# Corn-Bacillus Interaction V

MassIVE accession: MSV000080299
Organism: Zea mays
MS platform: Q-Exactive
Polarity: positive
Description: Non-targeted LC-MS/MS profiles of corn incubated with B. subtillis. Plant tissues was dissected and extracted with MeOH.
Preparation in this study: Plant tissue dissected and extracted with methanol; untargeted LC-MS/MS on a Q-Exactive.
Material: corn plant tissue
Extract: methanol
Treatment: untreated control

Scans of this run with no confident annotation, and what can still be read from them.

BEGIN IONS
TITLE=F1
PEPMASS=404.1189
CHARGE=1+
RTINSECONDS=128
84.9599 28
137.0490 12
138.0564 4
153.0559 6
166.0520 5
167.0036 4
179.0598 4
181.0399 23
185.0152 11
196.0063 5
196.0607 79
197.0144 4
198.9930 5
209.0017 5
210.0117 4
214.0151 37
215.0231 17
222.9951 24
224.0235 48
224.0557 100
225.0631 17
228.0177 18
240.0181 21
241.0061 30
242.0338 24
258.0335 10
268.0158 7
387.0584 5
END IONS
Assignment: [M+H]+ of C16H21NO11; a weak lead is COc1ccc2c(c1OC)OC(OC1OC(CO)C(O)C(O)C1O)C(=O)N2O or something close to it. Likely class: Organooxygen compounds. A better scan would help confirm this.
Peaks:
  225.0631 C10H11NO5+•
  224.0557 C10H10NO5+ loss of C6H12O6
  222.9951 C5H5NO9+•
  196.0607 C9H10NO4+
Possible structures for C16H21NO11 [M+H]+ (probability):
  COc1ccc2c(c1OC)OC(OC1OC(CO)C(O)C(O)C1O)C(=O)N2O (0.52)
  not listed (0.48)

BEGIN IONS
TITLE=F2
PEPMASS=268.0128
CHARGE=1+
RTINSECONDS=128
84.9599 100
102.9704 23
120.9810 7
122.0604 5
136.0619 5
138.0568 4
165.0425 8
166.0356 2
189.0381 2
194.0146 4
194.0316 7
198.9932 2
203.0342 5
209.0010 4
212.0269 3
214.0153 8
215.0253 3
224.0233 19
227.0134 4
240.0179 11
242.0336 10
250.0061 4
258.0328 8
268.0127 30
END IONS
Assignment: Reads as inorganic or metal-containing ion. A better scan would help confirm this.

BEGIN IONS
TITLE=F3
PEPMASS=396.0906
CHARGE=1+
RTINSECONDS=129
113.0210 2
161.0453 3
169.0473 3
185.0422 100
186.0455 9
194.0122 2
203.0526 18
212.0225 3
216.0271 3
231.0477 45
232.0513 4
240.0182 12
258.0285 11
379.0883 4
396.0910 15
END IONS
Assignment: Likely DIMBOA + O-Hex, COc1ccc2c(c1)OC(OC1OC(CO)C(O)C(O)C1O)C(=O)N2O or a close isomer (C15H19NO10, [M+Na]+).
Peaks:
  396.0910 C15H19NNaO10+ precursor
  231.0477 C7H12NaO7+ loss of C8H7NO3
  203.0526 C6H12NaO6+ loss of C9H7NO4
  185.0422 C6H10NaO5+
Possible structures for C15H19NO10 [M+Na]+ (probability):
  DIMBOA + O-Hex, COc1ccc2c(c1)OC(OC1OC(CO)C(O)C(O)C1O)C(=O)N2O (0.84)
  not listed (0.16)

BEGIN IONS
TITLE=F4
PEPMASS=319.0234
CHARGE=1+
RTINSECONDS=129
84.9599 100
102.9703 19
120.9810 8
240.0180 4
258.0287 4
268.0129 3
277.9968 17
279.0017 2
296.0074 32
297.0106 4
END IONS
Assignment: Reads as calcium adduct ion (CaC12H11N2O6+).

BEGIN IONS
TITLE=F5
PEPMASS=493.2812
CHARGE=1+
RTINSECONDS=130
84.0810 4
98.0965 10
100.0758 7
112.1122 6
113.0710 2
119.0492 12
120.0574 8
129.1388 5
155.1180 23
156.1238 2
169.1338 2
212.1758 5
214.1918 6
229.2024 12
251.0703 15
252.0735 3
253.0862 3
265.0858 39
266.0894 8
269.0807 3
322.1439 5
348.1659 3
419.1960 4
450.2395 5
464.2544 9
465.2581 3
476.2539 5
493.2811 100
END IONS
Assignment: [M+H]+ of C28H36N4O4; a weak lead is O=C1C2c3cc(ccc3OC2c2ccc(O)cc2)C2CC(O)=NCCCN1CCCCNCCCN2 or something close to it. Likely class: 2-arylbenzofuran flavonoids.
Peaks:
  493.2811 C28H37N4O4+ precursor
  476.2539 C28H34N3O4+ loss of NH3
  464.2544 C27H34N3O4+ loss of CH3N
  450.2395 C26H32N3O4+ loss of C2H5N
  419.1960 C25H27N2O4+ loss of C3H10N2
  322.1439 C20H20NO3+ loss of C8H17N3O
  269.0807 C16H13O4+
  265.0858 C17H13O3+
  253.0862 C16H13O3+
  251.0703 C16H11O3+
  229.2024 C11H25N4O+
  214.1918 C11H24N3O+
  212.1758 C11H22N3O+
  169.1338 C9H17N2O+
  155.1180 C8H15N2O+
  129.1388 C7H17N2+
  120.0574 C8H8O+•
  119.0492 C8H7O+
  113.0710 C5H9N2O+
  112.1122 C7H14N+
  100.0758 C5H10NO+
  98.0965 C6H12N+
  84.0810 C5H10N+
Possible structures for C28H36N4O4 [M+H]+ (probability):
  O=C1C2c3cc(ccc3OC2c2ccc(O)cc2)C2CC(O)=NCCCN1CCCCNCCCN2 (0.35)
  O=C1CC2NCCCNCCCCN(CCCN1)C(=O)C=Cc1ccc(O)c(c1)Oc1ccc2cc1 (0.12)
  O=C1CC2NCCCNCCCCN(CCCN1)C(=O)C1c3c(cccc32)OC1c1ccc(O)cc1 (0.11)
  O=C1CC2NCCCCNCCCN(CCCN1)C(=O)C1c3cc2ccc3OC1c1ccc(O)cc1 (0.06)
  not listed (0.36)

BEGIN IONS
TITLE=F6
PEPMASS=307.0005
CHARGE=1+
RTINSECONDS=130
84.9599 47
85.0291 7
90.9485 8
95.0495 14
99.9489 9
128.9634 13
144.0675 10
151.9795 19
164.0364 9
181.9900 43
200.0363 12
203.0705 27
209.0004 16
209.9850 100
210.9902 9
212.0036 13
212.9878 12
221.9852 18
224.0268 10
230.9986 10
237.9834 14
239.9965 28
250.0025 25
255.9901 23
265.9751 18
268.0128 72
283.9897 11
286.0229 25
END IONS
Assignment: Reads as iron adduct ion (FeC11H11N2O5+). A better scan would help confirm this.

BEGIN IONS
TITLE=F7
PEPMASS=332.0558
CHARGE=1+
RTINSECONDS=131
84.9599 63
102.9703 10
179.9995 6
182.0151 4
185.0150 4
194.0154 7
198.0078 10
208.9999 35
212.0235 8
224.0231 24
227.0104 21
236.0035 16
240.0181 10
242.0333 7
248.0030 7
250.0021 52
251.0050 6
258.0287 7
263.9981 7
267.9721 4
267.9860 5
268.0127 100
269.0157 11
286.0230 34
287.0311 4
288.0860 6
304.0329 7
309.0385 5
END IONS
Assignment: Reads as metal adduct ion.

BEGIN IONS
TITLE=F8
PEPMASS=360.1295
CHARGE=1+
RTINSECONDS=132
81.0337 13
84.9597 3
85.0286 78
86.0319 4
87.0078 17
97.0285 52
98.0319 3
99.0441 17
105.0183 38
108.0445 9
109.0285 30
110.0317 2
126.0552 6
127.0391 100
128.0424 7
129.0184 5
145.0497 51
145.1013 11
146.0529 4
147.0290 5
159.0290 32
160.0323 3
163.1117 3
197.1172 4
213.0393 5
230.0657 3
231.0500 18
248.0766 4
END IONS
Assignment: Likely O=C(O)CC(=O)OCC1OC(Oc2ccccc2)C(O)C(O)C1O or a close isomer (C15H18O9, [M+NH4]+).
Peaks:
  248.0766 C9H14NO7+ loss of C6H8O2
  231.0500 C9H11O7+ loss of C6H11NO2
  213.0393 C9H9O6+ loss of C6H13NO3
  159.0290 C6H7O5+
  147.0290 C5H7O5+
  145.1013 C11H13+
  145.0497 C6H9O4+
  129.0184 C5H5O4+
  127.0391 C6H7O3+
  109.0285 C6H5O2+
  105.0183 C3H5O4+
  99.0441 C5H7O2+
  97.0285 C5H5O2+
  87.0078 C3H3O3+
  85.0286 C4H5O2+
  81.0337 C5H5O+
Possible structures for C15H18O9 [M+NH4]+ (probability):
  O=C(O)CC(=O)OCC1OC(Oc2ccccc2)C(O)C(O)C1O (0.72)
  not listed (0.28)

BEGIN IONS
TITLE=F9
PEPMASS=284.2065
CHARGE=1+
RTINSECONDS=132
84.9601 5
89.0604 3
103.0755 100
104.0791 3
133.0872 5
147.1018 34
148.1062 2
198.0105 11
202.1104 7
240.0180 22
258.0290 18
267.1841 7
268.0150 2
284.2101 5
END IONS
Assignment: Tentatively 2,5,8,11,14,17-Hexaoxaoctadecane, COCCOCCOCCOCCOCCOC (C12H26O6, [M+NH4]+). A better scan would help confirm this.
Peaks:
  284.2101 C12H30NO6+ precursor
  147.1018 C7H15O3+ loss of C5H15NO3
  103.0755 C5H11O2+ loss of C7H19NO4
Possible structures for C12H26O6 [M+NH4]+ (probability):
  2,5,8,11,14,17-Hexaoxaoctadecane, COCCOCCOCCOCCOCCOC (0.70)
  not listed (0.30)

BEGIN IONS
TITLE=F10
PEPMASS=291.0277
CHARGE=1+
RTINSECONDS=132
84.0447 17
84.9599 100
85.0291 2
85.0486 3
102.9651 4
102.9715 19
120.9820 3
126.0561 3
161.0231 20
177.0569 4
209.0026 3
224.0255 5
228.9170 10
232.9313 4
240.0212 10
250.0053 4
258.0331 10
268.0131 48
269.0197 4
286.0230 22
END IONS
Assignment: Reads as calcium adduct ion (CaC11H11N2O5+).

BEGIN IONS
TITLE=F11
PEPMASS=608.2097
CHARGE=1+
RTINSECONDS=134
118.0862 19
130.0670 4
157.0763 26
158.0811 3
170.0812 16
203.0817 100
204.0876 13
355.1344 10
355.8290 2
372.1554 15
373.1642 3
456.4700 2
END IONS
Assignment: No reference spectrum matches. Ranked ion formulas (unconfirmed): C27H34N3O13+ (score 0.21, explains 88%). Low-mass fragments fit 157.0763 C10H9N2+, 118.0862 C5H12NO2+.

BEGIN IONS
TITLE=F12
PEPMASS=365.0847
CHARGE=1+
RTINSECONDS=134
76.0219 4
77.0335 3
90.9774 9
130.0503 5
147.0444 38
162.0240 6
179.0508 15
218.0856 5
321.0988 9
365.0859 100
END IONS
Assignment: Ion formula probably C15H18NaO9+.

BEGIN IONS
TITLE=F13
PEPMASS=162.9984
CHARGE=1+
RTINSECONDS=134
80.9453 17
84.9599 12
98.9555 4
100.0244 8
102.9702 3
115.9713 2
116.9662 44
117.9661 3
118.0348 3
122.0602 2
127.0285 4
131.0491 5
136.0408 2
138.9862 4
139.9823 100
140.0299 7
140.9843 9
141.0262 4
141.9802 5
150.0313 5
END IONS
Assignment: Reads as inorganic or metal-containing ion.

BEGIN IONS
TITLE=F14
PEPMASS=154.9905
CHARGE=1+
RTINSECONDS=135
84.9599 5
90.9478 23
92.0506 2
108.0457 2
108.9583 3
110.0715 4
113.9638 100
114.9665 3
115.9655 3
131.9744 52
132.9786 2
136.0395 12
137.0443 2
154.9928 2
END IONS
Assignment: Reads as inorganic or metal-containing ion.

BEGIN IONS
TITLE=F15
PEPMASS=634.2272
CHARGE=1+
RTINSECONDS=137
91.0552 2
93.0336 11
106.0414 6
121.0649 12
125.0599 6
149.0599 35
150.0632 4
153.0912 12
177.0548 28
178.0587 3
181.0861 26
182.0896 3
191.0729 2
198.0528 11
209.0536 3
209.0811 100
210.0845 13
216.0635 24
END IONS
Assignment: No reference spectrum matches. Formula: undetermined. Low-mass fragments fit 125.0599 C7H9O2+, 93.0336 C6H5O+.

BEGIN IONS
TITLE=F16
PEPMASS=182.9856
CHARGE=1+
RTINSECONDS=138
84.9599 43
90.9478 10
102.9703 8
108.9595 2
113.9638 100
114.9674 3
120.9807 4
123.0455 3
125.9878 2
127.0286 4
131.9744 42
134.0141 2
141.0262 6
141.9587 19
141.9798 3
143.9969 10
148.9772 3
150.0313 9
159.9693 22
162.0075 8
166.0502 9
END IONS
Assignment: Reads as inorganic or metal-containing ion.

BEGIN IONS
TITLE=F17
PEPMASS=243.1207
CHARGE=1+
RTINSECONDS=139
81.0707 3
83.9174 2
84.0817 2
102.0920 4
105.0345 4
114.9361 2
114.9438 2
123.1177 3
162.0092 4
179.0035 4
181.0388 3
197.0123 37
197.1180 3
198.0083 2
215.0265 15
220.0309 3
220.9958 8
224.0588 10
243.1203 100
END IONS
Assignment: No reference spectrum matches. Formula: undetermined. Low-mass fragments fit 102.0920 C5H12NO+, 84.0817 C5H10N+, 81.0707 C6H9+.

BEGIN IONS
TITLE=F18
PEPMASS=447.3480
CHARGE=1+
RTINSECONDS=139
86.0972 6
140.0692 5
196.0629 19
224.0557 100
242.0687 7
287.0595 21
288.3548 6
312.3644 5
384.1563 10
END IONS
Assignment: Ion formula probably C28H47O4+. A better scan would help confirm this. Much of the strong signal is not assigned to this ion.

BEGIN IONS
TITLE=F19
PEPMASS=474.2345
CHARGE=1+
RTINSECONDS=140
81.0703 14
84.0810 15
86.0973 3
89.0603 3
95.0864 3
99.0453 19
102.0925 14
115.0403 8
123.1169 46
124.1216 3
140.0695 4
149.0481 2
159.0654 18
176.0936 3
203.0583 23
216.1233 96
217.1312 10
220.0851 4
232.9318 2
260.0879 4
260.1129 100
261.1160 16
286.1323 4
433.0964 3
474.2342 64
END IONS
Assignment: Ion formula probably C22H36NO10+.
Peaks:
  474.2342 C22H36NO10+ precursor
  260.1129 C11H18NO6+
  216.1233 C10H18NO4+
  203.0583 C11H9NO3+•
  159.0654 C7H11O4+
  123.1169 C9H15+
  84.0810 C5H10N+
  81.0703 C6H9+
